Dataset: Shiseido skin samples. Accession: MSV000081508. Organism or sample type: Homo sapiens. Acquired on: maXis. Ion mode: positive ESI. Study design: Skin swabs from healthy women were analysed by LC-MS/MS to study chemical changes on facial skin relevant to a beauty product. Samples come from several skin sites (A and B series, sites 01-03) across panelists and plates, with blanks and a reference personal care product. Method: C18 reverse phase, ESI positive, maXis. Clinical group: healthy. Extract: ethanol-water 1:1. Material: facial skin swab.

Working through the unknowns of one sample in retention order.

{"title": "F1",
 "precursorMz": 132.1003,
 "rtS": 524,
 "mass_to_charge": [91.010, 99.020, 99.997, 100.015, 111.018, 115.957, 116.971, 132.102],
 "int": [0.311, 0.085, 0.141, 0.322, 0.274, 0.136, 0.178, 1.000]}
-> Ion formula probably C6H14NO2+. This scan alone may not settle the call. Much of the strong signal is not assigned to this ion.

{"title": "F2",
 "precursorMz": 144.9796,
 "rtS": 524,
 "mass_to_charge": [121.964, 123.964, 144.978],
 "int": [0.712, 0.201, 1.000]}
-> Reads as inorganic or metal-containing ion. This scan alone may not settle the call. (p = 0.76)

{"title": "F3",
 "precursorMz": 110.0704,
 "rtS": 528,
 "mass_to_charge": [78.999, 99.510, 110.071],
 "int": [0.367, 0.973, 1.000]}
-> Ion formula probably C5H8N3+. Possibly formed in the source.

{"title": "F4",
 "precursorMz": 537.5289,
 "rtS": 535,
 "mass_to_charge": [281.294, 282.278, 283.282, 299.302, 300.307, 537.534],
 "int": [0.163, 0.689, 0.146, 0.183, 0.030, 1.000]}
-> Tentatively N-[2-(hexadecanoylamino)ethyl]hexadecanamide, CCCCCCCCCCCCCCCC(=O)NCCNC(=O)CCCCCCCCCCCCCCC or a related isomer (C34H68N2O2, [M+H]+). Class: Fatty Acyls. (p = 0.68).
Ranked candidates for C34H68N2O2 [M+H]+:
N-[2-(hexadecanoylamino)ethyl]hexadecanamide, CCCCCCCCCCCCCCCC(=O)NCCNC(=O)CCCCCCCCCCCCCCC: 0.68
none of these: 0.32
Annotated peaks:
m/z 281.294 C18H37N2+
m/z 282.278 C18H36NO+
m/z 537.534 C34H69N2O2+ (precursor)

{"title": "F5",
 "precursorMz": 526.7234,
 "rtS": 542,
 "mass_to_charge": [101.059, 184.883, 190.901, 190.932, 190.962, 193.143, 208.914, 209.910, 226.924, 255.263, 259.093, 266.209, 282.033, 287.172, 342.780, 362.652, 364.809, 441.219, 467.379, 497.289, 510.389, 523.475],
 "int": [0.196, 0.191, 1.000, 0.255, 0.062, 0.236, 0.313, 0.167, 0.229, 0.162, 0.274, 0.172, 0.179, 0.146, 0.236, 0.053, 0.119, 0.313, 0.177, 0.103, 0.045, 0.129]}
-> Reads as inorganic or metal-containing ion. This scan alone may not settle the call. (p = 0.67)

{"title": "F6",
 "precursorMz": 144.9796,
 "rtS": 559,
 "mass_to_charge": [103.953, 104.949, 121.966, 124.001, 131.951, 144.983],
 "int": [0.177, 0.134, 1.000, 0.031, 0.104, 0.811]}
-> Reads as inorganic or metal-containing ion. This scan alone may not settle the call. (p = 0.76)

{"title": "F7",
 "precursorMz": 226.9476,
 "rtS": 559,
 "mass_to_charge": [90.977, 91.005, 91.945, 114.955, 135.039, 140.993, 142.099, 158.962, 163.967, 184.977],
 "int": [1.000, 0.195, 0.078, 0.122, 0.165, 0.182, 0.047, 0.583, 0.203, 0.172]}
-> Reads as inorganic or metal-containing ion. This scan alone may not settle the call. (p = 0.64)

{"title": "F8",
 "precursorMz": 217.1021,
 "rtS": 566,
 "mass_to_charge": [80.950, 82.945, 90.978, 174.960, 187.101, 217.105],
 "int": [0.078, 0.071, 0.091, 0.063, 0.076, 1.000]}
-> Reads as inorganic or metal-containing ion. This scan alone may not settle the call. (p = 0.61)

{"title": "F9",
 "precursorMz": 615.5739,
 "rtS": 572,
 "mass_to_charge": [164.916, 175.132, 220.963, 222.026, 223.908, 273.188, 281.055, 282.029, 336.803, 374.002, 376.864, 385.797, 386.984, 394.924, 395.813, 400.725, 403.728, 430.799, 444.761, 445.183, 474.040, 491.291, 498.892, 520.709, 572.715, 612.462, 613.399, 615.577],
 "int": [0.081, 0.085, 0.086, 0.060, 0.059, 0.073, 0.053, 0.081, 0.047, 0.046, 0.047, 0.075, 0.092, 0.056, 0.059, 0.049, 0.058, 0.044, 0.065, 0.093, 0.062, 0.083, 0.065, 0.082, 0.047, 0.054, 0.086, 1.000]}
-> Ion formula probably C38H76N2NaO2+. Another ion of the same compound would help confirm this.

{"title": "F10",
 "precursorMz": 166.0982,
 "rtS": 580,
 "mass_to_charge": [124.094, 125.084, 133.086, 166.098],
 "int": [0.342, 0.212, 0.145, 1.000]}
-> Ion formula probably C8H12N3O+. This scan alone may not settle the call.

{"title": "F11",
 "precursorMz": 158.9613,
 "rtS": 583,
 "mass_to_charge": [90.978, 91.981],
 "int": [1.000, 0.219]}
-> Reads as inorganic or metal-containing ion. This scan alone may not settle the call. (p = 0.75)

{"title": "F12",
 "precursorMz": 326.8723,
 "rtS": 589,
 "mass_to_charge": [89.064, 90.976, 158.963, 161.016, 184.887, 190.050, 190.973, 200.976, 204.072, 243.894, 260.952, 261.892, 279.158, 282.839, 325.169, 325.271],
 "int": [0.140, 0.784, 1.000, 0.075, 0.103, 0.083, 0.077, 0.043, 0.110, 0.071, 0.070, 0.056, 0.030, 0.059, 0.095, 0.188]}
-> Reads as inorganic or metal-containing ion. (p = 0.80)

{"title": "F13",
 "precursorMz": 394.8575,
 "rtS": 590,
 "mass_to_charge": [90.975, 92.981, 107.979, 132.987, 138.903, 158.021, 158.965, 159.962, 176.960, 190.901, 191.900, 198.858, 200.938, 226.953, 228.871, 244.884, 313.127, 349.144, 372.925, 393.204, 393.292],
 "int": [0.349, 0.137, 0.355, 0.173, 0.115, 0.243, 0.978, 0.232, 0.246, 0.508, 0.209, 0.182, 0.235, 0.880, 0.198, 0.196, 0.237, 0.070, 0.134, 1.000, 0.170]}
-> Reads as inorganic or metal-containing ion. This scan alone may not settle the call. (p = 0.77)

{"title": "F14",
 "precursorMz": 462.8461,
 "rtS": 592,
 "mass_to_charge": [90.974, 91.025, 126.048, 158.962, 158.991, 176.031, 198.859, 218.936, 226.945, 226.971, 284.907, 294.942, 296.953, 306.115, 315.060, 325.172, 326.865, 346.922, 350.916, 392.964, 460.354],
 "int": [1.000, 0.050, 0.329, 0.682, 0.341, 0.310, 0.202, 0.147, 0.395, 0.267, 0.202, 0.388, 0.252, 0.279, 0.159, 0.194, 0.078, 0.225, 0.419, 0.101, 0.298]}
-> Reads as inorganic or metal-containing ion. This scan alone may not settle the call. (p = 0.75)

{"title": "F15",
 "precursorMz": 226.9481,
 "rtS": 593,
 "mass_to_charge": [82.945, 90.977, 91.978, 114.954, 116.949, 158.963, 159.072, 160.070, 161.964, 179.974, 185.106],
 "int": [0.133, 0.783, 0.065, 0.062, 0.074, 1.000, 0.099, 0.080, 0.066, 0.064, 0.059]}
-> Reads as inorganic or metal-containing ion. This scan alone may not settle the call. (p = 0.75)

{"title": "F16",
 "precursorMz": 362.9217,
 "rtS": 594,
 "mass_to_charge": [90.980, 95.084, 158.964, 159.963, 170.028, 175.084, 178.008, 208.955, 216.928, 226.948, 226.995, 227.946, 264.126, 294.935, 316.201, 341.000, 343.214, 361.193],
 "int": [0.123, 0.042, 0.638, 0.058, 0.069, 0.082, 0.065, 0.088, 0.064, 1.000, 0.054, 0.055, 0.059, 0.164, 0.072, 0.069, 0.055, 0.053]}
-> Reads as inorganic or metal-containing ion. (p = 0.80)

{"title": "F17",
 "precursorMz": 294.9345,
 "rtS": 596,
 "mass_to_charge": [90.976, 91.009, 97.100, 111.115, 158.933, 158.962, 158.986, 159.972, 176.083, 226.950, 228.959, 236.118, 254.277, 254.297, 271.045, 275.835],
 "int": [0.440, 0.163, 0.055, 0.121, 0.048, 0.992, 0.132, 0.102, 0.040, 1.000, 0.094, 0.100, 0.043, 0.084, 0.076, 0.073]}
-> Reads as inorganic or metal-containing ion. (p = 0.80)

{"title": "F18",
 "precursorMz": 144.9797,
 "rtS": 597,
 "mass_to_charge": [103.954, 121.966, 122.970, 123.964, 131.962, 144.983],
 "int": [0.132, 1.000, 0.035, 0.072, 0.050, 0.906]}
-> Reads as inorganic or metal-containing ion. (p = 0.80)

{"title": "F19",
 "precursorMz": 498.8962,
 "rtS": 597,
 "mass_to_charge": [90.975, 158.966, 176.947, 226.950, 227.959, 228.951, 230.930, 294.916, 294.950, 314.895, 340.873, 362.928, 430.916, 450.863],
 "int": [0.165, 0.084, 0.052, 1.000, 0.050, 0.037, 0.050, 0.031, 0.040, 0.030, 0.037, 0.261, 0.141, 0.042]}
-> Reads as inorganic or metal-containing ion. (p = 0.80)
